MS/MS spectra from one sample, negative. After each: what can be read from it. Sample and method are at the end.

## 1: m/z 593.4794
78.959/31;79.957/87;80.965/15;171.102/38 "C9H15O3-";279.233/100 "C18H31O2-";280.237/24;281.248/59 "C18H33O2-";293.212/16 "C18H29O3-";295.227/40 "C18H31O3-";297.243/91 "C18H33O3-";298.246/18;311.224/16;313.238/93 "C18H33O4-";331.248/15 "C18H35O5-"
Ion formula probably C36H65O6-. Class: Fatty Acyls. Retention time: 183 s. Collision energy 77.

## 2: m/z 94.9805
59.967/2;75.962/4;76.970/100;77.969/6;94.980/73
Likely inorganic or metal-containing ion. This scan alone may not settle the call. Retention time: 184 s. Collision energy 77.

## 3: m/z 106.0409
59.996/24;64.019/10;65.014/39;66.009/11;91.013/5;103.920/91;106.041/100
Likely formula C5H5N3 ([M-H]-, ion C5H4N3-). Retention time: 184 s. Collision energy 77.

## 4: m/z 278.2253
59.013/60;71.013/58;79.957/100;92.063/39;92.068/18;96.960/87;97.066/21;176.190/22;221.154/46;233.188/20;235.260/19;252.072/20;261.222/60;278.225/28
Low-mass fragments fit 97.066 C6H9O-, 71.013 C3H3O2-, 59.013 C2H3O2-. Retention time: 185 s. Collision energy 77.

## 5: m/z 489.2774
62.964/7;78.959/9 "O3P-";79.957/14;80.965/4;96.960/33;124.007/3;152.996/2;237.032/3;251.048/33 "C12H12O4P-";252.051/5;267.079/12 "C13H16O4P-";283.110/100 "C14H20O4P-";284.114/14;300.077/5
Likely formula C28H43O5P ([M-H]-, ion C28H42O5P-). Retention time: 186 s. Collision energy 77.
Possible structures for C28H43O5P [M-H]- (probability): CC(C)(C)c1ccc(OP(=O)(O)Oc2ccc(C(C)(C)C)c(O)c2C(C)(C)C)c(C(C)(C)C)c1 (in silico), p=0.06; CC(C)(C)c1ccc(OP(=O)(O)Oc2ccc(C(C)(C)CO)cc2C(C)(C)C)c(C(C)(C)C)c1 (in silico), p=0.04; CC(C)(C)c1ccc(OP(=O)(O)Oc2cc(O)c(C(C)(C)C)cc2C(C)(C)C)c(C(C)(C)C)c1 (in silico), p=0.03; none of these, p=0.87

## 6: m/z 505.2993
78.959/6;79.957/31;80.965/4;95.952/2;96.960/100 "HO4S-"
Ion formula probably C29H45O5S-. Retention time: 186 s. Collision energy 77.

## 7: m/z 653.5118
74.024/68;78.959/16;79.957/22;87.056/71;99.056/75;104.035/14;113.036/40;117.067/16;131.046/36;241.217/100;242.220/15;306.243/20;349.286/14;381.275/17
Formula candidates: C37H69N2O7- (78% of fragment height). Low-mass fragments fit 117.067 C4H9N2O2-, 113.036 C4H5N2O2-, 104.035 C3H6NO3-, 99.056 C4H7N2O-, 87.056 C3H7N2O-, 74.024 C2H4NO2-. Retention time: 187 s. Collision energy 77.

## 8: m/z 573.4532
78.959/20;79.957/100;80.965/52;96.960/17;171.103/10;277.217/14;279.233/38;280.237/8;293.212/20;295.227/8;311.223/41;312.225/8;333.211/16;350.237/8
Ion formula probably C36H61O5-. This spectrum alone may not be enough to confirm it. Much of the strong signal is not assigned to this ion. Retention time: 187 s. Collision energy 77.

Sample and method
Species named by the depositors: Mus musculus
Acquired on: Thermo Q Exactive Orbitrap
Run details: chromatography: HILIC; Merck SeQuant ZIC-pHILIC (150 x 2.1mm,5um); material: Feces
Title: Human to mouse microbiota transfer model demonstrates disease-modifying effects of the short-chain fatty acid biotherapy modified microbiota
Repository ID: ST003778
